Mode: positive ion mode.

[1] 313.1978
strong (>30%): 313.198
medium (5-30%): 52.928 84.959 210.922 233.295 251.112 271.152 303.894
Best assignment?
Best ion formula, uncertain: C15H30NaO5+. This ion alone may not settle the call. Eluted at 625 s. Energy setting: 40.

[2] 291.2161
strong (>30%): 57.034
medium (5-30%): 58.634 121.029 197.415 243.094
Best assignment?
Best ion formula, uncertain: C15H31O5+. Estimated probability 0.90. Eluted at 627 s. Energy setting: 40.
Structure candidates for C15H30O5 [M+H]+, most likely first: 1-[(2R,3R,4S)-3-hydroxy-4-nonoxyoxolan-2-yl]ethane-1,2-diol, CCCCCCCCCOC1COC(C(O)CO)C1O 0.07; 1-[(2R,3R,4S)-4-hydroxy-3-nonoxyoxolan-2-yl]ethane-1,2-diol, CCCCCCCCCOC1C(O)COC1C(O)CO 0.04; other 0.89
Peak formulas, by exact mass: 57.034: C3H5O+

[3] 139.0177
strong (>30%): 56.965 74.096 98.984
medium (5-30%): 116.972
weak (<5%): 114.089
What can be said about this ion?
Likely inorganic or metal-containing ion. Estimated probability 0.80. Eluted at 628 s. Energy setting: 40.

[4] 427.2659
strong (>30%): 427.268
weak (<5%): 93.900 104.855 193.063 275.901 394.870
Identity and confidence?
Ion formula C21H40NaO7+; adduct and structure open. This ion alone may not settle the call. Eluted at 629 s. Energy setting: 40.

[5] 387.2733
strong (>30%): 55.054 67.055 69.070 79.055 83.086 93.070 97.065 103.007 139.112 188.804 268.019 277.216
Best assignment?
Best ion formula, uncertain: C21H39O6+. Estimated probability 0.84. Eluted at 629 s. Energy setting: 40.
Peak formulas, by exact mass: 277.216: C18H29O2+; 139.112: C9H15O+; 97.065: C6H9O+; 93.070: C7H9+; 83.086: C6H11+; 79.055: C6H7+; 69.070: C5H9+; 67.055: C5H7+; 55.054: C4H7+

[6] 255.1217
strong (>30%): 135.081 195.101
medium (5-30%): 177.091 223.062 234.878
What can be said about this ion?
C13H19O5+; most likely C13H18O5 as [M+H]+. No structure assigned. A better scan would help confirm this. Estimated probability 0.82. Eluted at 630 s. Energy setting: 40.
Peak formulas, by exact mass: 195.101: C11H15O3+ (loss of C2H4O2); 177.091: C11H13O2+ (loss of C2H6O3); 135.081: C9H11O+

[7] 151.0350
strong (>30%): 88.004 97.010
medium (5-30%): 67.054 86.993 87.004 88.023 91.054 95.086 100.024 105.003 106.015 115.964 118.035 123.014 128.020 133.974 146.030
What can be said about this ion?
Unknown. Eluted at 630 s. Energy setting: 40.

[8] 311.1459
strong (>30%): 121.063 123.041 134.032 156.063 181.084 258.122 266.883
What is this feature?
Best ion formula, uncertain: C14H24NaO6+. A better scan would help confirm this. Estimated probability 0.71. Eluted at 631 s. Energy setting: 40.
Structure candidates for C14H24O6 [M+Na]+, most likely first: triethyl pentane-1,3,5-tricarboxylate, CCOC(=O)CCC(CCC(=O)OCC)C(=O)OCC 0.13; other 0.87
Peak formulas, by exact mass: 181.084: C8H14NaO3+; 123.041: C5H8NaO2+; 121.063: C6H10NaO+

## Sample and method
Source: Canis lupus familiaris
MS platform: Thermo Q Exactive Orbitrap
Material: serum
This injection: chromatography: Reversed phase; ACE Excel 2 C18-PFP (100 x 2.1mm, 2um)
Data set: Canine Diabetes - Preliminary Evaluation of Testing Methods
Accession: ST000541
